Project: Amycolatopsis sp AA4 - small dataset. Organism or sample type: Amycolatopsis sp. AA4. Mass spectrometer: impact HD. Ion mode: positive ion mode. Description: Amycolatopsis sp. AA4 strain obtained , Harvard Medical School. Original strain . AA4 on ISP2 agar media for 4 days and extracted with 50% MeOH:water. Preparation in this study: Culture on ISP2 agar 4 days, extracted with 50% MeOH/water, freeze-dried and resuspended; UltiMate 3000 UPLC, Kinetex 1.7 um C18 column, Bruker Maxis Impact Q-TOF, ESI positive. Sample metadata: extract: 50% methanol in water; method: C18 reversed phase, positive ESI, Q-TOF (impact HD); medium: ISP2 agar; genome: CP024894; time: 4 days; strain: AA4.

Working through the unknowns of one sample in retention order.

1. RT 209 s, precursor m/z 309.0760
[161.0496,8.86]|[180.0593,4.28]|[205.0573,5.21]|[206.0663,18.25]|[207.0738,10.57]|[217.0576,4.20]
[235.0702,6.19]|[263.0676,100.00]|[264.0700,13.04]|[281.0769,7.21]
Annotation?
Tentative composition C18H13O5+. This scan alone may not settle the call.

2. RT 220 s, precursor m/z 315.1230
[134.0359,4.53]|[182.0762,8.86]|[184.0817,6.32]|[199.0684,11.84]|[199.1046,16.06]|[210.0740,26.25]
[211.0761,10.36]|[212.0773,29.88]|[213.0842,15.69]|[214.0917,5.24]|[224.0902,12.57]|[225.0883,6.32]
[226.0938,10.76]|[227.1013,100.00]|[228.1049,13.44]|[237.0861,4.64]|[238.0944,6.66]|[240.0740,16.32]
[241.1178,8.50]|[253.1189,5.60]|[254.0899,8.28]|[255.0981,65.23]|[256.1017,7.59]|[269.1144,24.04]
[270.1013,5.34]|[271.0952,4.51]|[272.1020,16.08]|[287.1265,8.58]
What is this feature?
Tentative composition C18H19O5+. This scan alone may not settle the call. Some main peaks are unassigned, so the spectrum may be mixed.

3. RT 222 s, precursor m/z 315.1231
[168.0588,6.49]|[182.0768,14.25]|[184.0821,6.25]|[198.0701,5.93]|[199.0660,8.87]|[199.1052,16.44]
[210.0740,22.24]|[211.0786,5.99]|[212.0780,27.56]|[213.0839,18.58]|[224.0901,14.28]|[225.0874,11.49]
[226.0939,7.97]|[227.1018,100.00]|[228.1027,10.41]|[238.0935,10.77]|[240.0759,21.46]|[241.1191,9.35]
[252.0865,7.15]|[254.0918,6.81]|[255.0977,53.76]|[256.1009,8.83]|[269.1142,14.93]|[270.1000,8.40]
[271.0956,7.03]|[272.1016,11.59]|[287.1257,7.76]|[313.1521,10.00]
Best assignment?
Tentative composition C18H19O5+. This scan alone may not settle the call. Some main peaks are unassigned, so the spectrum may be mixed.

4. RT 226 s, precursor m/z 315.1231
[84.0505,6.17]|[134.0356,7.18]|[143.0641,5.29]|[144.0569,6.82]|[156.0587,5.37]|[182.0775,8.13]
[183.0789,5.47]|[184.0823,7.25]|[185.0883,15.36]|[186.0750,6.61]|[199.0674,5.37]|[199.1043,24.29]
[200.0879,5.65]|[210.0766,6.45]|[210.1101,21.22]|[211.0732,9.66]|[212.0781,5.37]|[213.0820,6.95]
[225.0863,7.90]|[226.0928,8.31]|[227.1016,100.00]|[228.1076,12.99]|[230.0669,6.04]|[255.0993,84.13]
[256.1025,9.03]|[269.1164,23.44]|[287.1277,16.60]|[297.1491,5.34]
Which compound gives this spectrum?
Tentative composition C18H19O5+. This scan alone may not settle the call. Some main peaks are unassigned, so the spectrum may be mixed.

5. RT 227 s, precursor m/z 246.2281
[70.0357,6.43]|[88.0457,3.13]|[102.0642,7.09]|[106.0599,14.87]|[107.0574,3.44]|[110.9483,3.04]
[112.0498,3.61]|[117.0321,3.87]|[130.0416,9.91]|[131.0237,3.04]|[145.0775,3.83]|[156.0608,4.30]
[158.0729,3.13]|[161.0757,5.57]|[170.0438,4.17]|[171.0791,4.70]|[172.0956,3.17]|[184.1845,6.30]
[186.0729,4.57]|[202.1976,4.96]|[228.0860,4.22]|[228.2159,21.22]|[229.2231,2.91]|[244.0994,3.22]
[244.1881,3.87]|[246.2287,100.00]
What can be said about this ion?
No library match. Formula: undetermined. Mass differences fit H2O to 228.2159.

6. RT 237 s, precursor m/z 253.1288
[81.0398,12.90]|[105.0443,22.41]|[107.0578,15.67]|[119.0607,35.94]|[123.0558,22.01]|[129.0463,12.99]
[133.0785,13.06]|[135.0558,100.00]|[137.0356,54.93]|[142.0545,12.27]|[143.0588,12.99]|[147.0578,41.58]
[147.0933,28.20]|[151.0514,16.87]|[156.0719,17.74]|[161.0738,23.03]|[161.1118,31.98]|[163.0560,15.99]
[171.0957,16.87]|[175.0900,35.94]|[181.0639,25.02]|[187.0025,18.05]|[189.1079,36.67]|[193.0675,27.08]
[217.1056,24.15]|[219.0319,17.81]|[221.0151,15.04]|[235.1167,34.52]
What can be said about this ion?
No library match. Formula: undetermined. Mass differences fit H2O to 235.1167. Fragments with one fitting formula: 123.0558 C6H7N2O+, 119.0607 C7H7N2+, 105.0443 C6H5N2+.

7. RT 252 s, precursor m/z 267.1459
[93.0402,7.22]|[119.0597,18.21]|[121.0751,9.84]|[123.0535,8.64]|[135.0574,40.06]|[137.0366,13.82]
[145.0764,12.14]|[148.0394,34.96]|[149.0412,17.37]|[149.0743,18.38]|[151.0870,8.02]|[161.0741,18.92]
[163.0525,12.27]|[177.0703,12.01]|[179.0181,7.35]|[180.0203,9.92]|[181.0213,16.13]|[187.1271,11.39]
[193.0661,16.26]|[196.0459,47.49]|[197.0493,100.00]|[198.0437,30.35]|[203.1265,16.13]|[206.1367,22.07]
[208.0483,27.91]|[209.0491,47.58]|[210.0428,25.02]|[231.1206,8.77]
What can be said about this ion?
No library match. Formula: undetermined. Fragments with one fitting formula: 151.0870 C8H11N2O+, 145.0764 C9H9N2+, 119.0597 C7H7N2+.

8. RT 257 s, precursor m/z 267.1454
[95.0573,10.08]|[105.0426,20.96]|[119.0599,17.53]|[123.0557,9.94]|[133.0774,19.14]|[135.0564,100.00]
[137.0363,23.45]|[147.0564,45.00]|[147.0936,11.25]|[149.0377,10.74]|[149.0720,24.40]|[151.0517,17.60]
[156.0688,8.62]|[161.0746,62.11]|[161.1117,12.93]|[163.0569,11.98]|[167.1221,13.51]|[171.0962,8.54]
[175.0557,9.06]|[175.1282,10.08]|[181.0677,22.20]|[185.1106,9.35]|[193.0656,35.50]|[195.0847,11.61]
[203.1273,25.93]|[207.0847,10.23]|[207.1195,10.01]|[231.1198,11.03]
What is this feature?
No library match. Formula: undetermined. Fragments with one fitting formula: 123.0557 C6H7N2O+, 119.0599 C7H7N2+.

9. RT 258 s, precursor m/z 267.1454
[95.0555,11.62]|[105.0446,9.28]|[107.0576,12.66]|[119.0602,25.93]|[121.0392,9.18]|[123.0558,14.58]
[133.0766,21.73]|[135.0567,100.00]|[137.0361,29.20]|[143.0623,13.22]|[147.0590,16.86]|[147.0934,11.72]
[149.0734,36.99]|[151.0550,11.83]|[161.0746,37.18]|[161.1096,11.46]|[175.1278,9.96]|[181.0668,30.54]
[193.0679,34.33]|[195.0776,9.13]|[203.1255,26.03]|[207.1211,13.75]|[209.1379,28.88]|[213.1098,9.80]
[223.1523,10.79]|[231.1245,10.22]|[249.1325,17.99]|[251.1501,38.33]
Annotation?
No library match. Formula: undetermined. Mass differences fit 2 H2O to 231.1245. Fragments with one fitting formula: 119.0602 C7H7N2+, 105.0446 C6H5N2+.

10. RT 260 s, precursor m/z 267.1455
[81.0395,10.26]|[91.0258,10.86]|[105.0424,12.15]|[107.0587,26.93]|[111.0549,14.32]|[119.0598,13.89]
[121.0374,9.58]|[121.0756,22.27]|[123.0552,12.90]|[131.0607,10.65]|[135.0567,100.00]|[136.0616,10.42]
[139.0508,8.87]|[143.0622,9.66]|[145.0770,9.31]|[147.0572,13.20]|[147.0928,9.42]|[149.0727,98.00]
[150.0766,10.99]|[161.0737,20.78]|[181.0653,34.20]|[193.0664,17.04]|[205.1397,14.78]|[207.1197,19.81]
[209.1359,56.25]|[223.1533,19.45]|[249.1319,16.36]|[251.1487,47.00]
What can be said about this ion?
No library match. Formula: undetermined. Fragments with one fitting formula: 131.0607 C8H7N2+, 121.0756 C7H9N2+, 119.0598 C7H7N2+, 111.0549 C5H7N2O+.

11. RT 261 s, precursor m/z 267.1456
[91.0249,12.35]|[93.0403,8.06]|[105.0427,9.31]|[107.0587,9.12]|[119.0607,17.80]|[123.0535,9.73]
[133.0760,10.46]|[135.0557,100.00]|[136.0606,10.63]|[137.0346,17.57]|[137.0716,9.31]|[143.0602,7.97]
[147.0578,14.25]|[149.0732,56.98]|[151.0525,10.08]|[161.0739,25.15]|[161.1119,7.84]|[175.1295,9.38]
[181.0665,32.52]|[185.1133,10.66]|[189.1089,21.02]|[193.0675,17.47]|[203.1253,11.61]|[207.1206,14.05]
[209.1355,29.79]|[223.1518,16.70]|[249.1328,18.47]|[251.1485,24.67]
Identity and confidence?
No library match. Formula: undetermined. Fragments with one fitting formula: 143.0602 C9H7N2+, 133.0760 C8H9N2+, 119.0607 C7H7N2+.

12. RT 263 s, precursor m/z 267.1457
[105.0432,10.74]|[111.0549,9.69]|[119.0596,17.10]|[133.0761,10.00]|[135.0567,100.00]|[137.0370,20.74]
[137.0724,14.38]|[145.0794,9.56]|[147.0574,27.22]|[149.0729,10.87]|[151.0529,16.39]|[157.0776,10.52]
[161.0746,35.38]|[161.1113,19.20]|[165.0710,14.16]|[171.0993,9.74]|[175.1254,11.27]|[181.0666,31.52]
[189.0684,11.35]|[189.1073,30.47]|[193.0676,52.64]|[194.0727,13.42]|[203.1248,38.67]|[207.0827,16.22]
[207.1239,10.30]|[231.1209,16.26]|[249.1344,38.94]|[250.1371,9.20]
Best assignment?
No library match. Formula: undetermined. Mass differences fit H2O to 249.1344, C2H4O2 to 207.1239. Fragments with one fitting formula: 133.0761 C8H9N2+, 119.0596 C7H7N2+, 111.0549 C5H7N2O+.

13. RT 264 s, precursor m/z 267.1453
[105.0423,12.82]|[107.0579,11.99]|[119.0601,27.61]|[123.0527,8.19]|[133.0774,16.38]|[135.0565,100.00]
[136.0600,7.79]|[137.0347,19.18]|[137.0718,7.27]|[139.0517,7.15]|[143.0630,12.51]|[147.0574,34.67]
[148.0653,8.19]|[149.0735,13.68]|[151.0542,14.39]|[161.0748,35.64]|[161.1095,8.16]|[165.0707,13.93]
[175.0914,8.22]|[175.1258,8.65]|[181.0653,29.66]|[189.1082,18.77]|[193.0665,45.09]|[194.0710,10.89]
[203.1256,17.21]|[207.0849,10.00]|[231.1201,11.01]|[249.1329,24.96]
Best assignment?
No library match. Formula: undetermined. Fragments with one fitting formula: 119.0601 C7H7N2+.

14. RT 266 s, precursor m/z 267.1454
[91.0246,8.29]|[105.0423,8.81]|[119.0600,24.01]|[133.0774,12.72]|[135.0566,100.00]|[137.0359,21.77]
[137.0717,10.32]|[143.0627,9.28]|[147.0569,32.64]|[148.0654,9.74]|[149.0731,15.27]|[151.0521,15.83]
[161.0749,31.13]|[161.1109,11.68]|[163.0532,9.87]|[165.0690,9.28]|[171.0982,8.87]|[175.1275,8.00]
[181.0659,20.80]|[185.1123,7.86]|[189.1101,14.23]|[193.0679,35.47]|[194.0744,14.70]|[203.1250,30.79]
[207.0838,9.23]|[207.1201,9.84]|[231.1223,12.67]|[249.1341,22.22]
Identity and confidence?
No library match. Formula: undetermined. Mass differences fit H2O to 249.1341. Fragments with one fitting formula: 119.0600 C7H7N2+.

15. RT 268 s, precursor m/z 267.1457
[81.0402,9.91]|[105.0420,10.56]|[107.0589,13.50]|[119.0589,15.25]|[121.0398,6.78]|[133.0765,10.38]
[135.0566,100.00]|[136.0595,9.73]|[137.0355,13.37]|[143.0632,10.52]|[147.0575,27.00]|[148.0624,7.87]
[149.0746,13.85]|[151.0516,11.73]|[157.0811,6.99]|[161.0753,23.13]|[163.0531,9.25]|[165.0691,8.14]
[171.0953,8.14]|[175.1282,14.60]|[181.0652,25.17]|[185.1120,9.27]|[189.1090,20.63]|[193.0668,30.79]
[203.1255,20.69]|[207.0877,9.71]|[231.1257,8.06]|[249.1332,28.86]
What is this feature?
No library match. Formula: undetermined.

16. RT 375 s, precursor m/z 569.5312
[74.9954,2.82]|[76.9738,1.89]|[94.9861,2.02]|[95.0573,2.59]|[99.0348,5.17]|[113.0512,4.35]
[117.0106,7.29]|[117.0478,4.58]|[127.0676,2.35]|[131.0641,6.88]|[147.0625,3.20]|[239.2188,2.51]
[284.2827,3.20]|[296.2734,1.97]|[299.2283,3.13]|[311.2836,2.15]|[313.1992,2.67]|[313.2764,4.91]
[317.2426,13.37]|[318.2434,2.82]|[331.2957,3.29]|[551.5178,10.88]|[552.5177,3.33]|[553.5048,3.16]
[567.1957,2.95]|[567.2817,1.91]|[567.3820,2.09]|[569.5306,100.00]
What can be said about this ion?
Tentative composition C39H69O2+.

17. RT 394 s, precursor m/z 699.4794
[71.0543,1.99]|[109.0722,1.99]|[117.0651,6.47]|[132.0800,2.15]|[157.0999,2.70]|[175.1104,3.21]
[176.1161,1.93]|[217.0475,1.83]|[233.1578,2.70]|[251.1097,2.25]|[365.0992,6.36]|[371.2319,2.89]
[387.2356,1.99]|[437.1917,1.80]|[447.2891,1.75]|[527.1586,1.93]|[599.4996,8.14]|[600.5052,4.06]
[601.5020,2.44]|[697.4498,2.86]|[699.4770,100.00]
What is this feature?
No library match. Formula: undetermined. Mass differences fit H3PO4 to 601.5020. Fragments with one fitting formula: 132.0800 C9H10N+, 117.0651 C4H9N2O2+.

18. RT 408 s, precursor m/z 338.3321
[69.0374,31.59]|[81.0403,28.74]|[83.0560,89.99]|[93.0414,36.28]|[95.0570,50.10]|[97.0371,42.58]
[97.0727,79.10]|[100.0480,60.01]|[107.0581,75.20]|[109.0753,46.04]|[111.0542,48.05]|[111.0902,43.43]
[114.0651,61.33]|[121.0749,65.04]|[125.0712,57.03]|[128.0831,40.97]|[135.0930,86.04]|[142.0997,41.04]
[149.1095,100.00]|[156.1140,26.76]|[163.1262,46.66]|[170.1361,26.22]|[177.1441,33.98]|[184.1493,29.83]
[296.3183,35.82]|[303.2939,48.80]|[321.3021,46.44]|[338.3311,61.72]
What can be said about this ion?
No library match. Formula: undetermined. Mass differences fit H2O + NH3 to 303.2939. Fragments with one fitting formula: 125.0712 C6H9N2O+, 109.0753 C6H9N2+.

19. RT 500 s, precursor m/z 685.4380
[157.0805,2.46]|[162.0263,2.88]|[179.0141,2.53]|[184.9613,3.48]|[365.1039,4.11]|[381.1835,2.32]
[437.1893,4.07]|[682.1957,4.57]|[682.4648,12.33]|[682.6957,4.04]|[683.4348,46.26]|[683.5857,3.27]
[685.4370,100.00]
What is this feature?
Tentative composition C42H63NaO4P+. This ion alone may not settle the call.
